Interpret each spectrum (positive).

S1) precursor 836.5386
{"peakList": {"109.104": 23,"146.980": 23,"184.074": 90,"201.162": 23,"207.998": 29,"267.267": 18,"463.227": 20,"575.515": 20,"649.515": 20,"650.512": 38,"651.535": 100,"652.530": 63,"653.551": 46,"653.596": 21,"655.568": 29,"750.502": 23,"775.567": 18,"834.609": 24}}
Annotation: Probably PS 40:6, C46H78NO10P, as [M+H]+. Estimated probability 0.74. It comes off at 13.8 min.
Fragment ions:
m/z 146.980 C3HNO6+•
m/z 201.162 C15H21+
m/z 267.267 C18H35O+
m/z 653.551 C43H73O4+
m/z 655.568 C43H75O4+
m/z 750.502 C42H73NO8P+ (C4H6O2 lost)

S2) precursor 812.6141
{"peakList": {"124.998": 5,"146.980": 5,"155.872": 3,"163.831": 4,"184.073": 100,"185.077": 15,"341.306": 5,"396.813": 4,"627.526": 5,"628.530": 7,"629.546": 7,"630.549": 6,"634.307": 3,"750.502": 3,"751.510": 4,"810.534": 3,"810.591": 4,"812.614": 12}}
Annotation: C46H87NO8P+; most likely C46H86NO8P as [M+H]+. No structure assigned. Likely class: Glycerophospholipids. Estimated probability 0.98. It comes off at 10.8 min.
Fragment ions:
m/z 628.530 C40H70NO4+
m/z 629.546 C41H73O4+
m/z 812.614 C46H87NO8P+ (precursor)

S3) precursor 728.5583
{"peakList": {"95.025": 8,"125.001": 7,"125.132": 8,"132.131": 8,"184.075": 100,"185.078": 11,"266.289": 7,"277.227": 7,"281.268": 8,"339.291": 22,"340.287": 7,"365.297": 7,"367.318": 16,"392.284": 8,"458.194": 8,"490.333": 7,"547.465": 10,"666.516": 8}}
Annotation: C41H79NO7P+; most likely C41H78NO7P as [M+H]+. No structure assigned. Likely class: Glycerophospholipids. Estimated probability 0.74. It comes off at 13.2 min.
Fragment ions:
m/z 125.132 C9H17+
m/z 339.291 C24H37N+•
m/z 367.318 C23H43O3+
m/z 666.516 C39H73NO5P+ (C2H6O2 lost)

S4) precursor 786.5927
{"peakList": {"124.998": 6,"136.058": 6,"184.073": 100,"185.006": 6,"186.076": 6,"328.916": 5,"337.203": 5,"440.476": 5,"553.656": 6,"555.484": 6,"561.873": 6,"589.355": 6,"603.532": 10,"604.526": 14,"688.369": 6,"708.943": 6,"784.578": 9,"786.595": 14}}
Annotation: Best ion formula, uncertain: C44H85NO8P+. A better scan would help confirm this. Estimated probability 0.90. It comes off at 9.6 min.
Fragment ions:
m/z 124.998 C2H6O4P+
m/z 603.532 C39H71O4+
m/z 604.526 C38H70NO4+
m/z 786.595 C44H85NO8P+ (precursor)

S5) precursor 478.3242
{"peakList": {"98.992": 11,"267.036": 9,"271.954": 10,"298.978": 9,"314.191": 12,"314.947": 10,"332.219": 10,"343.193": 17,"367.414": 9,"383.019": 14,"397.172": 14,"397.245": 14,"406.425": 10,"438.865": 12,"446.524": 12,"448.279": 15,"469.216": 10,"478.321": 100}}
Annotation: Best ion formula, uncertain: C33H40N3+. A better scan would help confirm this. It comes off at 9.6 min.

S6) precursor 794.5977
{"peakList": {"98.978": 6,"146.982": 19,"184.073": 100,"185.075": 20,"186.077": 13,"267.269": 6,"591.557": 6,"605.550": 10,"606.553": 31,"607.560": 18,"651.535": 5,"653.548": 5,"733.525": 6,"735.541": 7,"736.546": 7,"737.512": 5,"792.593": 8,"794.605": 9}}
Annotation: A weak lead: PC O-38:5, C46H84NO7P, [M+H]+. A better scan would help confirm this. Estimated probability 0.62. It comes off at 13.1 min.
Fragment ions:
m/z 267.269 C18H35O+
m/z 605.550 C39H73O4+
m/z 606.553 C35H77NO4P+
m/z 794.605 C46H85NO7P+ (precursor)

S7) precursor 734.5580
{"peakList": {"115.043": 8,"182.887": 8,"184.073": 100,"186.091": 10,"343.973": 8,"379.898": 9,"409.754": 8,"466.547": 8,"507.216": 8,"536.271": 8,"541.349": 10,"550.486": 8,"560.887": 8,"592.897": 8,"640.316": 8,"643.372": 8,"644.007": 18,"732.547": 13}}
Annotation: Candidate ion formulas, none certain: C40H82NO6P2+ (38% of fragment height). It comes off at 9.4 min.

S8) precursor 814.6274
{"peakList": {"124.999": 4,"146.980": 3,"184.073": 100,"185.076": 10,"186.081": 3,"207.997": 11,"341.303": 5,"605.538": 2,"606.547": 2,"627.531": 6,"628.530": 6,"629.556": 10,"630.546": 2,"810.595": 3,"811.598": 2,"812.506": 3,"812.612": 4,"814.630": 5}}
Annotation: C46H89NO8P+; most likely C46H88NO8P as [M+H]+. No structure assigned. Likely class: Glycerophospholipids. Estimated probability 0.96. It comes off at 13.6 min.
Fragment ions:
m/z 341.303 C21H41O3+
m/z 814.630 C46H89NO8P+ (precursor)

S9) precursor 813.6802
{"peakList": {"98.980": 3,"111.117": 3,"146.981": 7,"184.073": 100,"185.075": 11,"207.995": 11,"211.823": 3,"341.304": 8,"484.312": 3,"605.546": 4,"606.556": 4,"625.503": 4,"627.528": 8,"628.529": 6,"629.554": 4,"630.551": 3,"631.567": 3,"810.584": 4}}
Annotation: Probably SM 42:2;O2, C47H93N2O6P, as [M+H]+. Estimated probability 0.85. It comes off at 13.8 min.
Fragment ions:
m/z 341.304 C21H41O3+

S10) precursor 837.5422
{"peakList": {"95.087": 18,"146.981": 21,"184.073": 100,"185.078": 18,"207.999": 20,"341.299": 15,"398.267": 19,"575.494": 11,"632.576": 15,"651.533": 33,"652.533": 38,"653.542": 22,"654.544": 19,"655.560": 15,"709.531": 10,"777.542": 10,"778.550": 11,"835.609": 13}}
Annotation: No annotation. It comes off at 13.7 min.

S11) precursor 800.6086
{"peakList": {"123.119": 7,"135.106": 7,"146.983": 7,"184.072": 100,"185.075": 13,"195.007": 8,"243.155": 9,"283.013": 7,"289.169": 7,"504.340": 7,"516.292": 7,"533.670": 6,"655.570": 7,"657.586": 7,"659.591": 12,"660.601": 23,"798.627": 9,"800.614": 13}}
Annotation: Ion formula C45H87NO8P+; adduct and structure open. Likely class: Glycerophospholipids. A better scan would help confirm this. Estimated probability 0.95. It comes off at 13.6 min.
Fragment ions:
m/z 146.983 C4H4O4P+
m/z 504.340 C26H51NO6P+
m/z 659.591 C43H79O4+
m/z 660.601 C39H83NO4P+
m/z 800.614 C45H87NO8P+ (precursor)

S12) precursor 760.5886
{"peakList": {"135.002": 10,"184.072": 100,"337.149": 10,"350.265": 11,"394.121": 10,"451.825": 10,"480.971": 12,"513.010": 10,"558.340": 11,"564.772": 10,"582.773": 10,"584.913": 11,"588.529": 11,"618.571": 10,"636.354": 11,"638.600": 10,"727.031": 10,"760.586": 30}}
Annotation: A weak lead: PC 34:1, C42H82NO8P, [M+H]+. A better scan would help confirm this. Estimated probability 0.66. It comes off at 8.8 min.

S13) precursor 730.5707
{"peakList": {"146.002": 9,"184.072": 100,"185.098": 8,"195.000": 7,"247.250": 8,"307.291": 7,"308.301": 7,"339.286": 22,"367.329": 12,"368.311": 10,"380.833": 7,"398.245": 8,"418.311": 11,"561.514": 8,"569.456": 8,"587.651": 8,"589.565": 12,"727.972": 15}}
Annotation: Best ion formula, uncertain: C41H81NO7P+. Likely class: Glycerophospholipids. Estimated probability 0.74. It comes off at 13.7 min.
Fragment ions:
m/z 339.286 C21H39O3+
m/z 589.565 C36H78O3P+

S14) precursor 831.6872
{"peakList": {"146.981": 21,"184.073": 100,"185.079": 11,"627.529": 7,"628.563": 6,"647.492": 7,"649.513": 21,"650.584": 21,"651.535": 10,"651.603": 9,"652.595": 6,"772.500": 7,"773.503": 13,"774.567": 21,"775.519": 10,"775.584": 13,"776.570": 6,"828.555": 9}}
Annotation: Best ion formula, uncertain: C47H96N2O7P+. It comes off at 13.0 min.
Fragment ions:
m/z 185.079 C9H13O4+
m/z 649.513 C36H74O7P+
m/z 651.535 C36H76O7P+

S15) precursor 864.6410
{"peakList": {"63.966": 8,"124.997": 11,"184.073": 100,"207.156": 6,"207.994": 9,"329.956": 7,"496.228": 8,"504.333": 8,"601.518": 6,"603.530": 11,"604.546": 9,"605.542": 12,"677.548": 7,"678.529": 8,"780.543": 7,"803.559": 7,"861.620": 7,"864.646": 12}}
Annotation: A weak lead: PC 42:5, C50H90NO8P, [M+H]+. Estimated probability 0.57. It comes off at 12.9 min.
Fragment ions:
m/z 601.518 C39H69O4+
m/z 603.530 C39H71O4+
m/z 677.548 C38H78O7P+
m/z 864.646 C50H91NO8P+ (precursor)

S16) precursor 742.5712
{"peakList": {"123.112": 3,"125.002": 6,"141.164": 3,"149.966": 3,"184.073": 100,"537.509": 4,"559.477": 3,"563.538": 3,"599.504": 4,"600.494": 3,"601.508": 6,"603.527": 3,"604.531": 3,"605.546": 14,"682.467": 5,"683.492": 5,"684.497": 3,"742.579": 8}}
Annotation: C42H81NO7P+; most likely C42H80NO7P as [M+H]+. No structure assigned. Estimated probability 0.83. It comes off at 13.0 min.
Fragment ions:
m/z 605.546 C39H73O4+
m/z 742.579 C42H81NO7P+ (precursor)

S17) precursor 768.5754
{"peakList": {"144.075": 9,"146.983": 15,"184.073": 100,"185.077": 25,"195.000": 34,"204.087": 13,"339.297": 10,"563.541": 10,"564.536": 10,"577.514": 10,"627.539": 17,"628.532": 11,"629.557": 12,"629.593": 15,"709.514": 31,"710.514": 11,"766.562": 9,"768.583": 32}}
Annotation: Not annotated. It comes off at 13.4 min.

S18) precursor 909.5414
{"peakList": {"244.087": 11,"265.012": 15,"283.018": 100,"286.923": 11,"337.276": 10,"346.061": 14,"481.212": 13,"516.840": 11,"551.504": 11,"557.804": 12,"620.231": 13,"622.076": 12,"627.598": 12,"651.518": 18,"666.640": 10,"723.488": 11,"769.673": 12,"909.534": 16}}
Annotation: Probably PI O-38:5;O, C47H83O13P, as [M+Na]+. Estimated probability 0.74. It comes off at 11.0 min.
Fragment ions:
m/z 283.018 C6H13NaO9P+
m/z 551.504 C35H67O4+
m/z 909.534 C47H83NaO13P+ (precursor)

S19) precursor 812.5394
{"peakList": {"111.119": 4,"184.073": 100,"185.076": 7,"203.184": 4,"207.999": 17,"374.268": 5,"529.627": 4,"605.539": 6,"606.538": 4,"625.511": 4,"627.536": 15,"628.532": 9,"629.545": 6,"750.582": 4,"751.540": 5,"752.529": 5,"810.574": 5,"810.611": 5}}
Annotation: Best ion formula, uncertain: C44H79NO10P+. Likely class: Glycerophospholipids. Estimated probability 0.88. It comes off at 13.9 min.
Fragment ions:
m/z 207.999 C5H7NO6P+
m/z 374.268 C23H36NO3+
m/z 627.536 C41H71O4+
m/z 629.545 C41H73O4+

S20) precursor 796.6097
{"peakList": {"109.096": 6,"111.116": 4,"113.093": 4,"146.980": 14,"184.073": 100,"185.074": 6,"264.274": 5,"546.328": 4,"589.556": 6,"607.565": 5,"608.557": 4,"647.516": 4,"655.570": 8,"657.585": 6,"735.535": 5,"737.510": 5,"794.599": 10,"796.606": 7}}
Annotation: A weak lead: PC O-38:5, C46H84NO7P, [M+H]+. What was isolated is the M+2 isotope of that ion. Estimated probability 0.52. It comes off at 12.6 min.

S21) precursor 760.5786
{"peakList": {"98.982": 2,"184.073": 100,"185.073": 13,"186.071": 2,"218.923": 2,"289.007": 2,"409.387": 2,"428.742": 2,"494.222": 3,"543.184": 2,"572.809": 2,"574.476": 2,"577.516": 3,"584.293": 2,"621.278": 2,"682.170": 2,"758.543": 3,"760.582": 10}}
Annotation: C42H83NO8P+; most likely C42H82NO8P as [M+H]+. No structure assigned. Likely class: Glycerophospholipids. Estimated probability 0.90. It comes off at 10.0 min.

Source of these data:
Study organism: Mus musculus
MS platform: maXis
Preparation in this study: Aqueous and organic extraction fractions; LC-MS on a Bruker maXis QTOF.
Study: Mouse dataset
